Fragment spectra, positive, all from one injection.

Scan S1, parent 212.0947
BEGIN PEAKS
58.0660 / 54 (C3H8N+)
59.0500 / 12 (C3H7O+)
72.0815 / 61 (C4H10N+)
86.0972 / 13 (C5H12N+)
88.0766 / 13 (C4H10NO+)
90.0920 / 27 (C4H12NO+)
123.0114 / 35 (C3H7O3S+ (C4H11NO lost))
168.0700 / 11 (C5H14NO3S+ (C2H4O lost))
212.0952 / 1000 (precursor)
END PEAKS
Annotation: The ion is C7H18NO4S+. Likely class: Organic sulfonic acids and derivatives. RT = 1479 s.
Chance of each structure for C7H17NO4S [M+H]+: 30% C[N+](C)(CCO)CCCS(=O)(=O)[O-] | 70% not listed

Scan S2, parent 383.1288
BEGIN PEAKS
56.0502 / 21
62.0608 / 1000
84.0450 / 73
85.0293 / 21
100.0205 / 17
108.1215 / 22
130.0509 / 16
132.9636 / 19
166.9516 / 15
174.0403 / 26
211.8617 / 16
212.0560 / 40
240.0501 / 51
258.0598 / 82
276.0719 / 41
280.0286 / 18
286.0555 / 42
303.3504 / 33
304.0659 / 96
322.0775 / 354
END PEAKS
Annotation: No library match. Formula: undetermined. Fragments with one fitting formula: 84.0450 C4H6NO+, 62.0608 C2H8NO+. RT = 1018 s

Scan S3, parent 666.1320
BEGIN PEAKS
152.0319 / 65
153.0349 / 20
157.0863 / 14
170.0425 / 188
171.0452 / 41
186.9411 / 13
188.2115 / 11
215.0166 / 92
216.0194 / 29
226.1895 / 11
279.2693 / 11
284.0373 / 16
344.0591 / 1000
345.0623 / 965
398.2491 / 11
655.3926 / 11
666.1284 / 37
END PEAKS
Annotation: Best ion formula, uncertain: C22H30N2NaO20+. The selected precursor is its M+1 isotope peak. RT = 1022 s

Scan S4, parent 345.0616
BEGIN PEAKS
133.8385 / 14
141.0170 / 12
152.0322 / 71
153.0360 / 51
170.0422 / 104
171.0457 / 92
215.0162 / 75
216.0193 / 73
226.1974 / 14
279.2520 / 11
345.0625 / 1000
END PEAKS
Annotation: Likely formula C11H15NO10 ([M+Na]+, ion C11H15NNaO10+). Likely class: Carboxylic acids and derivatives. The selected precursor is its M+1 isotope peak. RT = 1020 s

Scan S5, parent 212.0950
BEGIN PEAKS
58.0659 / 69 (C3H8N+)
59.0499 / 11 (C3H7O+)
72.0816 / 51 (C4H10N+)
88.0758 / 13 (C4H10NO+)
90.0919 / 36 (C4H12NO+)
123.0111 / 36 (C3H7O3S+ (C4H11NO lost))
133.8390 / 6
157.0770 / 6
168.0688 / 16 (C5H14NO3S+ (C2H4O lost))
198.8556 / 5
212.0951 / 1000 (precursor)
END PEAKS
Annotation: The ion is C7H18NO4S+. Likely class: Organic sulfonic acids and derivatives. RT = 1325 s.
Chance of each structure for C7H17NO4S [M+H]+: 30% C[N+](C)(CCO)CCCS(=O)(=O)[O-] | 70% not listed

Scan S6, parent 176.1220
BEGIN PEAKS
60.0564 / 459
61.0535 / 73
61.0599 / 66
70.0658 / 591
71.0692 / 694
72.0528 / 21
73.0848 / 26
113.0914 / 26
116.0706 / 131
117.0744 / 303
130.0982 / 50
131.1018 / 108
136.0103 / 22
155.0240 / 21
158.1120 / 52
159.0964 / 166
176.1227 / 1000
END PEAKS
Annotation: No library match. Formula: undetermined. Neutral losses: NH3 to 159.0964, CH3NO to 131.1018. Fragments with one fitting formula: 70.0658 C4H8N+. RT = 1195 s

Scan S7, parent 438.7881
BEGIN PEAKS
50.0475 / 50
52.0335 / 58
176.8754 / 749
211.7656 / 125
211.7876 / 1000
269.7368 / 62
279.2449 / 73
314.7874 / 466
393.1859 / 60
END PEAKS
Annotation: Likely inorganic or metal-containing ion. This scan alone may not settle the call. RT = 1523 s

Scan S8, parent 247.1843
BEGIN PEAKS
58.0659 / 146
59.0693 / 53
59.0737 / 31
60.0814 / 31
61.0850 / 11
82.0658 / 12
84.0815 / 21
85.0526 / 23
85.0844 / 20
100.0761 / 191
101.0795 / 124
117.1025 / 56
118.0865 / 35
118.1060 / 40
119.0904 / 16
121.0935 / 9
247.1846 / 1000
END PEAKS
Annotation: The ion is C11H24N3O3+. Likely class: Carboxylic acids and derivatives. The selected precursor is its M+1 isotope peak. RT = 1094 s

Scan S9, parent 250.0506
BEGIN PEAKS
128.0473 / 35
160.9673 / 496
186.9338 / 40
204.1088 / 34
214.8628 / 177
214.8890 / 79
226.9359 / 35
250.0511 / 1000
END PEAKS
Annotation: Likely inorganic or metal-containing ion. RT = 1519 s

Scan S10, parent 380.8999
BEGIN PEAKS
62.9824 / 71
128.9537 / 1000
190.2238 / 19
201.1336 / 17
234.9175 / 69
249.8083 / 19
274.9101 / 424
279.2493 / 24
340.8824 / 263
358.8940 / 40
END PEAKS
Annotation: Likely inorganic or metal-containing ion. RT = 1467 s

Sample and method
Species: Mus musculus
Instrument: Thermo Q Exactive HF hybrid Orbitrap
Preparation in this study: Retinas (six pooled per replicate) bead-homogenized, extracted with 80% methanol, dried, reconstituted in water; HILIC (SeQuant ZIC-pHILIC) LC-MS/MS on Q Exactive HF Orbitrap.
This injection: treatment: streptozotocin 50 mg/kg/day i.p. P1-P9; material: Retina; strain: C57BL/6J; health: hyperglycemia-associated retinopathy (phase I ROP model); time: postnatal day 10; extract: 80% methanol; method: HILIC; SeQuant ZIC-pHILIC (150 x 2.1mm, 5um)
Title: Postnatal hyperglycemia alters amino acid profile in retinas
Repository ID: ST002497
